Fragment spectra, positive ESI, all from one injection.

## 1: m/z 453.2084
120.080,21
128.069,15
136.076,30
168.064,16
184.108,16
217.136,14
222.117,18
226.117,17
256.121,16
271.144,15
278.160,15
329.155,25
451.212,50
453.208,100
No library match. No formula scored well. Small ions: 136.076 C8H10NO+. Commonly read as 136.076 (tyrosine immonium), though other structures fit. Eluted at 3.4 min.

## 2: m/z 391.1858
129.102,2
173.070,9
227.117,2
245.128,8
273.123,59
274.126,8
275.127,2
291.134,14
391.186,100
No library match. Formula candidates: C20H27N2O6+ (91% of fragment height). Precursor loses C6H10O4 to 245.128. Eluted at 3.4 min.

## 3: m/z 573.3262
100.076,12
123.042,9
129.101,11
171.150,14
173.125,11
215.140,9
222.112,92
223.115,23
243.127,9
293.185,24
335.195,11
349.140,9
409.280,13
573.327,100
Ion C30H45N4O7+, likely [M+H]+ of C30H44N4O7; structure open. Eluted at 3.4 min.
Assigned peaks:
  m/z 100.076 C5H10NO+
  m/z 129.101 C6H13N2O+
  m/z 171.150 C9H19N2O+
  m/z 215.140 C10H19N2O3+
  m/z 222.112 C12H16NO3+
  m/z 243.127 C6H19N4O6+
  m/z 293.185 C16H25N2O3+
  m/z 335.195 C18H27N2O4+
  m/z 349.140 C17H21N2O6+
  m/z 409.280 C21H37N4O4+
  m/z 573.327 C30H45N4O7+ precursor
Chance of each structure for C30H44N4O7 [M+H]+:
  12% CC(=O)NCCCN(CCCCNCCCNC(=O)CCc1ccc(O)c(O)c1)C(=O)CCc1ccc(O)c(O)c1 (in silico)
  7% CC(=O)NCCCNCCCCN(CCCNC(=O)CCc1ccc(O)c(O)c1)C(=O)CCc1ccc(O)c(O)c1 (in silico)
  4% CC(=O)NCCCN(CCCCN(CCCN)C(=O)CCc1ccc(O)c(O)c1)C(=O)CCc1ccc(O)c(O)c1 (in silico)
  77% not listed

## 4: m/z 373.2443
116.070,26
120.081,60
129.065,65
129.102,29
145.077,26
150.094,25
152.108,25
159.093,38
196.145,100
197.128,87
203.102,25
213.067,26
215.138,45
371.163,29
Ion C17H33N4O5+, likely [M+H]+ of C17H32N4O5; structure open. This scan alone may not settle the call. Eluted at 3.4 min.
Assigned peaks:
  m/z 116.070 C5H10NO2+
  m/z 120.081 C8H10N+
  m/z 129.065 C5H9N2O2+
  m/z 129.102 C6H13N2O+
  m/z 145.077 C9H9N2+
  m/z 197.128 C10H17N2O2+
  m/z 203.102 C8H15N2O4+
  m/z 215.138 C10H19N2O3+

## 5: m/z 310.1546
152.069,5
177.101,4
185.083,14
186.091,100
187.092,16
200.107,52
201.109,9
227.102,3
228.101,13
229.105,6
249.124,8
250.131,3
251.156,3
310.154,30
Ion C18H20N3O2+, likely [M+H]+ of C18H19N3O2; structure open. Class: Indoles and derivatives. Eluted at 3.5 min.
Assigned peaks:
  m/z 152.069 C8H10NO2+
  m/z 186.091 C12H12NO+
  m/z 200.107 C13H14NO+
  m/z 228.101 C14H14NO2+
  m/z 310.154 C18H20N3O2+ precursor
Chance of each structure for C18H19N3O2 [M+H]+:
  27% Cc1nccn1CC1CCc2c(c3cccc(O)c3n2C)C1=O
  13% Cc1nccn1CC1CCc2c(c3ccc(O)cc3n2C)C1=O
  10% Cc1nccn1CC1CCc2c(c3cc(O)ccc3n2C)C1=O
  50% not listed

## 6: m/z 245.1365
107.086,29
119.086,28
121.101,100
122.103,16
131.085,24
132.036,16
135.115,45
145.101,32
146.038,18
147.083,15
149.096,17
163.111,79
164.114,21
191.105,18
Ion C12H21O5+, likely [M+H]+ of C12H20O5; structure open. Eluted at 3.5 min.
Assigned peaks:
  m/z 107.086 C8H11+
  m/z 119.086 C9H11+
  m/z 121.101 C9H13+
  m/z 131.085 C10H11+
  m/z 135.115 C10H15+
  m/z 145.101 C11H13+
  m/z 149.096 C10H13O+
  m/z 163.111 C11H15O+
  m/z 191.105 C12H15O2+

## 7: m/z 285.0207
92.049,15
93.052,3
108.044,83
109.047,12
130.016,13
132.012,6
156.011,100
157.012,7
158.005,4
[M+H]+ of C10H9ClN4O2S, probably Sulfachloropyridazine, Nc1ccc(S(=O)(=O)Nc2ccc(Cl)nn2)cc1. Eluted at 3.5 min.
Assigned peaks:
  m/z 92.049 C6H6N+ from *c1ccc(N)cc1
  m/z 108.044 C6H6NO+
  m/z 130.016 C4H5ClN3+ from *Nc1ccc(Cl)nn1
  m/z 132.012 C4H6NO2S+
  m/z 156.011 C6H6NO2S+ from *S(=O)(=O)c1ccc(N)cc1
Chance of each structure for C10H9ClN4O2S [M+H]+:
  87% Sulfachloropyridazine, Nc1ccc(S(=O)(=O)Nc2ccc(Cl)nn2)cc1
  4% Sulfaclozine, Nc1ccc(S(=O)(=O)Nc2cncc(Cl)n2)cc1
  9% not listed

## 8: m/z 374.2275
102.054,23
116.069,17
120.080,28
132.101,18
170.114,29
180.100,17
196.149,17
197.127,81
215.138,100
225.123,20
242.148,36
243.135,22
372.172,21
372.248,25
Tentative composition C17H32N3O6+. This scan alone may not settle the call. Eluted at 3.5 min.
Assigned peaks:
  m/z 102.054 C4H8NO2+
  m/z 116.069 C5H10NO2+
  m/z 120.080 C8H10N+
  m/z 132.101 C6H14NO2+
  m/z 197.127 C10H17N2O2+
  m/z 215.138 C10H19N2O3+
  m/z 225.123 C11H17N2O3+
  m/z 242.148 C11H20N3O3+
  m/z 243.135 C11H19N2O4+
Chance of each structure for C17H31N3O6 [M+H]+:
  7% Glu-Leu-Leu, CC(C)CC(NC(=O)C(CC(C)C)NC(=O)C(N)CCC(=O)O)C(=O)O
  5% Glu-Leu-Ile, CCC(C)C(NC(=O)C(CC(C)C)NC(=O)C(N)CCC(=O)O)C(=O)O
  5% CC(C)CC(NC(=O)C(CC(C)C)NC(=O)CCC(N)C(=O)O)C(=O)O
  4% Glu-Ile-Leu, CCC(C)C(NC(=O)C(N)CCC(=O)O)C(=O)NC(CC(C)C)C(=O)O
  79% not listed

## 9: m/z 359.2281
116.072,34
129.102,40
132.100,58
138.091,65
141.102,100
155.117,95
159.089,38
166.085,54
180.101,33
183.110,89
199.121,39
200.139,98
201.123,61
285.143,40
[M+H]+ of C16H30N4O5; a weak lead is Asn-Ile-Leu, CCC(C)C(NC(=O)C(N)CC(N)=O)C(=O)NC(CC(C)C)C(=O)O or something close to it. This scan alone may not settle the call. Eluted at 3.5 min.
Assigned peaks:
  m/z 116.072 C5H10NO2+
  m/z 129.102 C6H13N2O+
  m/z 138.091 C8H12NO+
  m/z 141.102 C7H13N2O+
  m/z 155.117 C8H15N2O+
  m/z 166.085 C9H12NO2+
  m/z 199.121 C13H15N2+
  m/z 200.139 C9H18N3O2+
  m/z 201.123 C9H17N2O3+
  m/z 285.143 C13H21N2O5+

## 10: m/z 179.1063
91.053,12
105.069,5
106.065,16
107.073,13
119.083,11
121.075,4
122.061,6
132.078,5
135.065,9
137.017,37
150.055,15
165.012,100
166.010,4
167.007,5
Tentative composition C11H15O2+. This scan alone may not settle the call. Some main peaks are unassigned, so the spectrum may be mixed. Eluted at 3.5 min.

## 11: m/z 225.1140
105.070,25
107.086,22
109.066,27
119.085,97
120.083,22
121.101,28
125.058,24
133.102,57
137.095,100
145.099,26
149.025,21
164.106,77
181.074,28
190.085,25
Composition C12H17O4+; not identified further. This scan alone may not settle the call. Eluted at 3.5 min.

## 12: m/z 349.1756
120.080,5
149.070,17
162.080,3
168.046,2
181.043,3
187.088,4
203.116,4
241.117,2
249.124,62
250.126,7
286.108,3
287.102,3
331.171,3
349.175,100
Ion C18H25N2O5+, likely [M+H]+ of C18H24N2O5; structure open. This scan alone may not settle the call. Eluted at 3.6 min.
Assigned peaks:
  m/z 120.080 C8H10N+
  m/z 149.070 C8H9N2O+
  m/z 187.088 C11H11N2O+
  m/z 249.124 C13H17N2O3+
  m/z 286.108 C16H16NO4+
  m/z 287.102 C15H15N2O4+
  m/z 349.175 C18H25N2O5+ precursor

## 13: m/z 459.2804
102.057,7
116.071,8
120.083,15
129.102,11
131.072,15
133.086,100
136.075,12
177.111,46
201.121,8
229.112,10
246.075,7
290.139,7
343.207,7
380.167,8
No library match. No formula scored well. Small ions: 116.071 C5H10NO2+. Eluted at 3.6 min.

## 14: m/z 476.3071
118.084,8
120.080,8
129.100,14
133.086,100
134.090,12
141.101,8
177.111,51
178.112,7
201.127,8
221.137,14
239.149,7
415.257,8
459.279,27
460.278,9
[M+NH4]+ of C20H42O11, probably decaethylene glycol, OCCOCCOCCOCCOCCOCCOCCOCCOCCOCCO. Eluted at 3.6 min.
Assigned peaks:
  m/z 133.086 C6H13O3+ from *CCOCCOCCO
  m/z 177.111 C8H17O4+ from *CCOCCOCCOCCO
  m/z 201.127 C14H17O+
  m/z 221.137 C10H21O5+ from *CCOCCOCCOCCOCCO
  m/z 239.149 C10H23O6+ from *OCCOCCOCCOCCOCCO
  m/z 415.257 C18H39O10+ from *OCCOCCOCCOCCOCCOCCOCCOCCOCCO
  m/z 459.279 C20H43O11+
  m/z 460.278 C19H42NO11+
Chance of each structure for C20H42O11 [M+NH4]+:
  82% decaethylene glycol, OCCOCCOCCOCCOCCOCCOCCOCCOCCOCCO
  18% not listed

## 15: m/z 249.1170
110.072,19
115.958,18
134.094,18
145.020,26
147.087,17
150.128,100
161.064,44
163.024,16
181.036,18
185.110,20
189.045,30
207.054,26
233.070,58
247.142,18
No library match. No formula scored well. Eluted at 3.6 min.

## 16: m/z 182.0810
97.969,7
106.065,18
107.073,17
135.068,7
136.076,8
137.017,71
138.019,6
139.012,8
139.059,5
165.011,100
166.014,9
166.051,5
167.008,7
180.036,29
Tentative composition C9H12NO3+. Some main peaks are unassigned, so the spectrum may be mixed. Eluted at 3.7 min.

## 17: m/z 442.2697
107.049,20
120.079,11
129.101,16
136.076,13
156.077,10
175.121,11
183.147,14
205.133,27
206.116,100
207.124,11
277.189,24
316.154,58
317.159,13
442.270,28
Ion C25H36N3O4+, likely [M+H]+ of C25H35N3O4; structure open. This scan alone may not settle the call. Eluted at 3.7 min.
Assigned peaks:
  m/z 107.049 C7H7O+
  m/z 129.101 C6H13N2O+
  m/z 136.076 C8H10NO+
  m/z 156.077 C6H10N3O2+
  m/z 205.133 C12H17N2O+
  m/z 206.116 C12H16NO2+
  m/z 277.189 C16H25N2O2+
  m/z 316.154 C18H22NO4+
  m/z 442.270 C25H36N3O4+ precursor
Chance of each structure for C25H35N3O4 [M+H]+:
  11% NCCCCN(CCCNC(=O)CCc1ccc(O)cc1)C(=O)CCc1ccc(O)cc1 (in silico)
  4% O=C(CCc1ccc(O)cc1)NCCCCNCCCNC(=O)CCc1ccc(O)cc1 (in silico)
  85% not listed

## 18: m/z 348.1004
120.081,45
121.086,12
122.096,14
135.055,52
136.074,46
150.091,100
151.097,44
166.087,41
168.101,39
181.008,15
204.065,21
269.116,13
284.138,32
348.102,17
[M+H]+ of C16H17N3O4S, probably COc1c(C)cnc(CS(=O)(=O)c2nc3ccc(O)cc3[nH]2)c1C. Eluted at 3.7 min.
Assigned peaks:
  m/z 120.081 C8H10N+
  m/z 122.096 C8H12N+
  m/z 135.055 C7H7N2O+ from *c1nc2ccc(O)cc2[nH]1
  m/z 136.074 C8H10NO+ from *c1ncc(C)c(OC)c1C
  m/z 150.091 C9H12NO+ from *Cc1ncc(C)c(OC)c1C
  m/z 166.087 C9H12NO2+
  m/z 168.101 C9H14NO2+
  m/z 181.008 C7H5N2O2S+
  m/z 204.065 C11H10NO3+
  m/z 284.138 C16H18N3O2+
  m/z 348.102 C16H18N3O4S+ precursor
Chance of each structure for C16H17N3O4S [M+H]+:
  74% COc1c(C)cnc(CS(=O)(=O)c2nc3ccc(O)cc3[nH]2)c1C
  26% not listed

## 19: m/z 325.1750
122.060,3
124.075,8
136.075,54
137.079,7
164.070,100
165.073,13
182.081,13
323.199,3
Tentative composition C16H25N2O5+. This spectrum alone may not be enough to confirm it. Eluted at 3.7 min.
Assigned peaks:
  m/z 124.075 C7H10NO+
  m/z 136.075 C8H10NO+
  m/z 164.070 C9H10NO2+
  m/z 182.081 C9H12NO3+

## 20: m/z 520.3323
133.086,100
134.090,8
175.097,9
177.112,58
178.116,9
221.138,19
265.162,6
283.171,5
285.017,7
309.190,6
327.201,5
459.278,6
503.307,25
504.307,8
[M+NH4]+ of C22H46O12, probably undecaethylene glycol, OCCOCCOCCOCCOCCOCCOCCOCCOCCOCCOCCO. This scan alone may not settle the call. Eluted at 3.8 min.
Assigned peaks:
  m/z 133.086 C6H13O3+ from *CCOCCOCCO
  m/z 175.097 C8H15O4+
  m/z 177.112 C8H17O4+ from *CCOCCOCCOCCO
  m/z 221.138 C10H21O5+ from *CCOCCOCCOCCOCCO
  m/z 265.162 C12H25O6+ from *CCOCCOCCOCCOCCOCCO
  m/z 327.201 C14H31O8+ from *OCCOCCOCCOCCOCCOCCOCCO
  m/z 459.278 C20H43O11+ from *OCCOCCOCCOCCOCCOCCOCCOCCOCCOCCO
  m/z 503.307 C22H47O12+
Chance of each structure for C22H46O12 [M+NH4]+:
  79% undecaethylene glycol, OCCOCCOCCOCCOCCOCCOCCOCCOCCOCCOCCO
  3% CCOC(O)COCCOCCOCCOCCOCCOCCOCCOCCOCCO
  18% not listed

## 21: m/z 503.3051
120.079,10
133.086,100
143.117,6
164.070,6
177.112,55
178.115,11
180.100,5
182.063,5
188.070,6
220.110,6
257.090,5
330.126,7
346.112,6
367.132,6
[M+H]+ of C22H46O12, probably undecaethylene glycol, OCCOCCOCCOCCOCCOCCOCCOCCOCCOCCOCCO. Eluted at 3.8 min.
Assigned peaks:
  m/z 133.086 C6H13O3+ from *CCOCCOCCO
  m/z 177.112 C8H17O4+ from *CCOCCOCCOCCO
Chance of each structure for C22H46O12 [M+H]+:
  85% undecaethylene glycol, OCCOCCOCCOCCOCCOCCOCCOCCOCCOCCOCCO
  15% not listed

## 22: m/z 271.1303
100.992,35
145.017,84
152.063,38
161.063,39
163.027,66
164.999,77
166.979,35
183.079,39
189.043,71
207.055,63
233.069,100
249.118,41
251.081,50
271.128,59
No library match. No formula scored well. Eluted at 3.8 min.

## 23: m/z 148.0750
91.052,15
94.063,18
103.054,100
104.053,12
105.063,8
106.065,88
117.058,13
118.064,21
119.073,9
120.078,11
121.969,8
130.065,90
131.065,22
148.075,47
[M+H]+ of C9H9NO, probably O=C1CCc2ccccc2N1. Eluted at 3.8 min.
Assigned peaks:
  m/z 103.054 C8H7+
  m/z 106.065 C7H8N+
  m/z 118.064 C8H8N+
  m/z 130.065 C9H8N+
  m/z 148.075 C9H10NO+ precursor
Chance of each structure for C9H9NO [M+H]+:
  71% O=C1CCc2ccccc2N1
  5% 1,4-dihydroquinolin-3-ol, OC1=CNc2ccccc2C1
  24% not listed

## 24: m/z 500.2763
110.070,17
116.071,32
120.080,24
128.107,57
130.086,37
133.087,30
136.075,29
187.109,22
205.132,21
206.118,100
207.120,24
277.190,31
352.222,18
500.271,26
Ion C27H38N3O6+, likely [M+H]+ of C27H37N3O6; structure open. This scan alone may not settle the call. Eluted at 3.8 min.
Assigned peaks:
  m/z 110.070 C5H8N3+
  m/z 116.071 C5H10NO2+
  m/z 120.080 C8H10N+
  m/z 128.107 C7H14NO+
  m/z 130.086 C6H12NO2+
  m/z 136.075 C8H10NO+
  m/z 187.109 C8H15N2O3+
  m/z 205.132 C12H17N2O+
  m/z 206.118 C12H16NO2+
  m/z 277.190 C16H25N2O2+
  m/z 352.222 C18H30N3O4+
  m/z 500.271 C27H38N3O6+ precursor
Chance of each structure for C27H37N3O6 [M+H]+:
  11% O=C(CO)NCCCCN(CCCNC(=O)CCc1ccc(O)cc1)C(=O)CCc1ccc(O)cc1 (in silico)
  89% not listed

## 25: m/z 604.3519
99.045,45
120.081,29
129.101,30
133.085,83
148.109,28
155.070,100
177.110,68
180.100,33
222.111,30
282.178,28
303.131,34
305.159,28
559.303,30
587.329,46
Tentative composition C26H54NO14+. This scan alone may not settle the call. Eluted at 3.9 min.
Assigned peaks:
  m/z 99.045 C5H7O2+
  m/z 133.085 C6H13O3+
  m/z 155.070 C8H11O3+
  m/z 222.111 C12H16NO3+
  m/z 305.159 C14H25O7+
  m/z 587.329 C26H51O14+

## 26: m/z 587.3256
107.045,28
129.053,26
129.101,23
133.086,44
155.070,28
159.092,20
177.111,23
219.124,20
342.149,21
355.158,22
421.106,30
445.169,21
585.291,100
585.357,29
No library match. No formula scored well. Eluted at 3.9 min.

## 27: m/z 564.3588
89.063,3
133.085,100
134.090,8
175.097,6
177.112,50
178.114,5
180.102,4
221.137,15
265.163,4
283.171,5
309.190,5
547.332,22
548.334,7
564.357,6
[M+NH4]+ of C24H50O13, probably dodecaethylene glycol, OCCOCCOCCOCCOCCOCCOCCOCCOCCOCCOCCOCCO. Class: Organooxygen compounds. Eluted at 3.9 min.
Assigned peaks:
  m/z 133.085 C6H13O3+ from *CCOCCOCCO
  m/z 175.097 C8H15O4+
  m/z 177.112 C8H17O4+ from *CCOCCOCCOCCO
  m/z 221.137 C10H21O5+ from *CCOCCOCCOCCOCCO
  m/z 309.190 C14H29O7+ from *CCOCCOCCOCCOCCOCCOCCO
  m/z 547.332 C24H51O13+
  m/z 564.357 C24H54NO13+ precursor
Chance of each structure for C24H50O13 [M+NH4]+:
  80% dodecaethylene glycol, OCCOCCOCCOCCOCCOCCOCCOCCOCCOCCOCCOCCO
  20% not listed

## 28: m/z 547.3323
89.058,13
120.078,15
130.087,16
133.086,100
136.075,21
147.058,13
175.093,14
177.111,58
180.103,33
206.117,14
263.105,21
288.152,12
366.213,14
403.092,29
Composition C24H51O13+; not identified further. This scan alone may not settle the call. Eluted at 3.9 min.

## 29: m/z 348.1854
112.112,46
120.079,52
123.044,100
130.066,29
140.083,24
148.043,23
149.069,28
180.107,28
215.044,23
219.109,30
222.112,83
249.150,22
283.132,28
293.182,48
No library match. No formula scored well. Small ions: 130.066 C9H8N+, 112.112 C7H14N+. Commonly read as 130.066 (indole methylene), though other structures fit. Eluted at 4.0 min.

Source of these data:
Organisms in the study include: Homo sapiens, Rattus norvegicus
Instrument: maXis
Preparation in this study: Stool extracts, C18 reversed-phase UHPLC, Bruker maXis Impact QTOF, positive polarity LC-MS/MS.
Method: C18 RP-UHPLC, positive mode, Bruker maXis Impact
Material: stool
Study: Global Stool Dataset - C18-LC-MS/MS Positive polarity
